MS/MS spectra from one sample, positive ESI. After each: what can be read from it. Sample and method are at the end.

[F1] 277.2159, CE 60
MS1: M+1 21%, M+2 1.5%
67.0541 (38, C5H7+), 79.0541 (100, C6H7+), 81.0698 (35, C6H9+), 91.0541 (67, C7H7+), 93.0698 (94, C7H9+), 95.0490 (29, C6H7O+), 105.0446 (39), 107.0854 (35, C8H11+), 121.1011 (27, C9H13+), 135.1167 (27, C10H15+)
-> A weak lead: FA 18:3;O, C18H30O3, [M+H-H2O]+. It comes off at 576 s.

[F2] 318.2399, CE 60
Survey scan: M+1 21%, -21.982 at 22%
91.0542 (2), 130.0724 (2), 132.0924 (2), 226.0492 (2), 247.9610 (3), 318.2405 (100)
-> Composition C18H33NNaO2+; not identified further. Another ion of the same compound would help confirm this. It comes off at 576 s.

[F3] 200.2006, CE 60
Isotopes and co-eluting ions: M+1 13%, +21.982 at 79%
57.0700 (16, C4H9+), 69.0697 (3, C5H9+), 71.0854 (4, C5H11+), 74.0599 (8, C3H8NO+), 88.0756 (22, C4H10NO+), 102.0912 (13, C5H12NO+), 136.9311 (4), 154.9415 (6), 172.9521 (4), 200.2008 (100, C12H26NO+ (precursor))
-> Likely Dodecanamide, CCCCCCCCCCCC(N)=O or a close isomer (C12H25NO, [M+H]+). Likely class: Fatty Acyls. It comes off at 577 s.
Candidates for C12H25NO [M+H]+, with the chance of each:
- Dodecanamide, CCCCCCCCCCCC(N)=O: 74%
- something else: 26%

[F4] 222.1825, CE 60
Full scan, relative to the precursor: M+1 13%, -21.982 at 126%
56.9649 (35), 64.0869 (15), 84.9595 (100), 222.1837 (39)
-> Composition C12H25NNaO+; not identified further. Another ion of the same compound would help confirm this. Much of the strong signal is not assigned to this ion. It comes off at 577 s.

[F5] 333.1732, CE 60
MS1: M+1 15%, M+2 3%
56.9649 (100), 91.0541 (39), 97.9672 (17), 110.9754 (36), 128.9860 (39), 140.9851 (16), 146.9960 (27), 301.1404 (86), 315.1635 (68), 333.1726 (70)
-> Mass differences fit H2O to 315.1635. Low-mass fragments fit 91.0541 C7H7+. No confident formula. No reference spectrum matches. It comes off at 578 s.

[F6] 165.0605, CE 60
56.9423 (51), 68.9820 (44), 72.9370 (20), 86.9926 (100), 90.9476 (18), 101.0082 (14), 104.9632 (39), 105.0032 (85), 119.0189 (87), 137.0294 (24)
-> Reads as magnesium adduct ion (MgC4H13O5+). The spectrum may be mixed. It comes off at 584 s.

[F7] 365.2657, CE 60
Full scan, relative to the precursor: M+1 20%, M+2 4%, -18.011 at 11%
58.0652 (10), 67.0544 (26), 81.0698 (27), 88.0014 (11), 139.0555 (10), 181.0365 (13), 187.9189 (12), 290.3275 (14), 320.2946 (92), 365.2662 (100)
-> Low-mass fragments fit 81.0698 C6H9+, 67.0544 C5H7+, 58.0652 C3H8N+. No confident formula. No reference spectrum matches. It comes off at 585 s.

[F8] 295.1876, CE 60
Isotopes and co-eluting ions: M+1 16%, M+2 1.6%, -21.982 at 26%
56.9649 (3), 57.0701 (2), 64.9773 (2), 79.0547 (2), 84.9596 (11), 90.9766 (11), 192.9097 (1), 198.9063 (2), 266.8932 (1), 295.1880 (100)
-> Composition C15H28NaO4+; not identified further. Another ion of the same compound would help confirm this. It comes off at 585 s.

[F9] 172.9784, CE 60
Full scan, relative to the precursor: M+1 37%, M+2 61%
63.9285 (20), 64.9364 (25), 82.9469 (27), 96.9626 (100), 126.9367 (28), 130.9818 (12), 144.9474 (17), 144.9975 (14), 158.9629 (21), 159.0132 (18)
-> Likely inorganic or metal-containing ion. It comes off at 587 s.

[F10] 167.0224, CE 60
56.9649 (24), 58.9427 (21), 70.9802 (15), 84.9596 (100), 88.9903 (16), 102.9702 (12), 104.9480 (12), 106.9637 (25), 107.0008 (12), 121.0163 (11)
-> Likely inorganic or metal-containing ion. The spectrum may be mixed. It comes off at 587 s.

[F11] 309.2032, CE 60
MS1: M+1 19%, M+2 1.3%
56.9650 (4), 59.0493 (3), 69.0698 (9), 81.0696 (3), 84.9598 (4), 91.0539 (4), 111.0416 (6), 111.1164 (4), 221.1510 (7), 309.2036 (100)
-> Low-mass fragments fit 111.1164 C8H15+, 91.0539 C7H7+, 81.0696 C6H9+, 69.0698 C5H9+, 59.0493 C3H7O+. Formula candidates: C16H30NaO4+ (75% of fragment height). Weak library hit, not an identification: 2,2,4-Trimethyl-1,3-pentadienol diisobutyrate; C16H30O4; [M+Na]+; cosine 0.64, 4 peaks. It comes off at 588 s.

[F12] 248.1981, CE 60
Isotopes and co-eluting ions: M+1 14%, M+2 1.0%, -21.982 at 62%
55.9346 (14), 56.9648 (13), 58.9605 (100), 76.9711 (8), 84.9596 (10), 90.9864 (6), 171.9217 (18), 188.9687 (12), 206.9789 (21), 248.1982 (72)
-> Composition C14H27NNaO+; not identified further. Another ion of the same compound would help confirm this. Much of the strong signal is not assigned to this ion. It comes off at 589 s.

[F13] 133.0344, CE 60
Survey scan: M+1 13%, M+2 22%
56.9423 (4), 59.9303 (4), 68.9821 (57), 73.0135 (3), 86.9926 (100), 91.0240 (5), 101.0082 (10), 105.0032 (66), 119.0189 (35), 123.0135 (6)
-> Reads as magnesium adduct ion (MgC3H9O4+). It comes off at 590 s.

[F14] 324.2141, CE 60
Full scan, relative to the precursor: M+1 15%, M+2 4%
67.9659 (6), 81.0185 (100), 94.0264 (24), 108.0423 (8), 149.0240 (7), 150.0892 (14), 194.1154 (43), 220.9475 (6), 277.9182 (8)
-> Formula candidates: C16H31NNaO4+ (73% of fragment height). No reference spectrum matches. It comes off at 591 s.

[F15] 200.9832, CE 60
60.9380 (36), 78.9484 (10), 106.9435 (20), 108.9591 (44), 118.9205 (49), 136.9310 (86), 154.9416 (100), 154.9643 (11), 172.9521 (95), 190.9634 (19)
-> Likely inorganic or metal-containing ion. The spectrum may be mixed. It comes off at 591 s.

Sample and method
Source: Quercus ilex
Mass spectrometer: Thermo Q Exactive Orbitrap
Time: day 12
Material: leaf
Treatment: control (watered, not inoculated)
Method: positive mode
Run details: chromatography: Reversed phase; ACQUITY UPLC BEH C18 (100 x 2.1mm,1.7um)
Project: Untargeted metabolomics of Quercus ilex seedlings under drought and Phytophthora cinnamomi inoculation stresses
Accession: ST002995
